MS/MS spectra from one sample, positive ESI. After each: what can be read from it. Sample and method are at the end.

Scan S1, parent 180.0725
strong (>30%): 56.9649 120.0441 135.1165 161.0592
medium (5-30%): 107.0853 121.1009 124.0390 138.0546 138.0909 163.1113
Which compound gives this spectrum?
Small ions: 107.0853 C8H11+. No formula scored well. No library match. RT = 278 s

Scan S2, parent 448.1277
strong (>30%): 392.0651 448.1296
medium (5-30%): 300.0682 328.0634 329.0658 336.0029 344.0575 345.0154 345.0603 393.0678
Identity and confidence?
Reads as metal adduct ion. Estimated probability 0.50. RT = 282 s

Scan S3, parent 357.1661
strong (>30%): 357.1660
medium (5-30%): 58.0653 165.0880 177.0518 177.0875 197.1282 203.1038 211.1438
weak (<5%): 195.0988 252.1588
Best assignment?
Ion C19H26NaO5+, likely [M+Na]+ of C19H26O5; structure open. Estimated probability 0.88. RT = 282 s.
Peak assignments: 165.0880: C8H14NaO2+ | 177.0518: C8H10NaO3+ | 177.0875: C9H14NaO2+ | 195.0988: C9H16NaO3+ | 203.1038: C11H16NaO2+ | 357.1660: precursor

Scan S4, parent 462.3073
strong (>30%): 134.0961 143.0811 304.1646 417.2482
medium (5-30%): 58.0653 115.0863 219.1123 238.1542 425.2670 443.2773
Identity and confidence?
Small ions: 143.0811 C6H11N2O2+, 134.0961 C9H12N+, 115.0863 C5H11N2O+, 58.0653 C3H8N+. No formula scored well. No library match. RT = 278 s

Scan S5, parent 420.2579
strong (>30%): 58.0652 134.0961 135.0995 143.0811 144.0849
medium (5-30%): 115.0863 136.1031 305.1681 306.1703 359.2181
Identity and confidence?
Small ions: 143.0811 C6H11N2O2+, 134.0961 C9H12N+, 115.0863 C5H11N2O+, 58.0652 C3H8N+. No formula scored well. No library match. RT = 280 s

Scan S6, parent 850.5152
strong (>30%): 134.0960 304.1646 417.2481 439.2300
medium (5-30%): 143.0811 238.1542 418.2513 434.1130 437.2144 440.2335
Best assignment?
Ion C44H68N9O8+, likely [2M+NH4]+ of C22H32N4O4; structure open. Another ion of the same compound would help confirm this. Estimated probability 0.89. RT = 279 s.
Peak assignments: 134.0960: C9H12N+ | 143.0811: C6H11N2O2+ | 238.1542: C12H20N3O2+ | 304.1646: C16H22N3O3+

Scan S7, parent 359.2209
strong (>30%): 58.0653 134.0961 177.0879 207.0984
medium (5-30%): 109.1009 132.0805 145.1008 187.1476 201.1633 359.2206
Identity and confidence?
Ion formula C22H31O4+; adduct and structure open. A better scan would help confirm this. Some main peaks are unassigned, so the spectrum may be mixed. RT = 277 s

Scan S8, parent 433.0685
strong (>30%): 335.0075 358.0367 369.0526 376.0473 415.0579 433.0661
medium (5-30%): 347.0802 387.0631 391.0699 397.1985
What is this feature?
Mass differences fit H2O to 415.0579, CH2O2 to 387.0631, CH2O2 + H2O to 369.0526, C2H5NO2 to 358.0367. Candidate ion formulas, none certain: C19H17N2O8S+, score 0.76. If right, neutral C19H16N2O8S, [M+H]+. Assuming C19H17N2O8S+: assigned ions: 415.0579 C19H15N2O7S+, 387.0631 C18H15N2O6S+, 376.0473 C17H14NO7S+, 369.0526 C18H13N2O5S+, 358.0367 C17H12NO6S+. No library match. RT = 282 s

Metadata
Species: Alternaria
Instrument: Q Exactive
Sample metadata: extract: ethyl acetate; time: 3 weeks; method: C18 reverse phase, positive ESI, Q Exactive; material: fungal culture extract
Data set: Chemical and Genetic Fungal Diversity
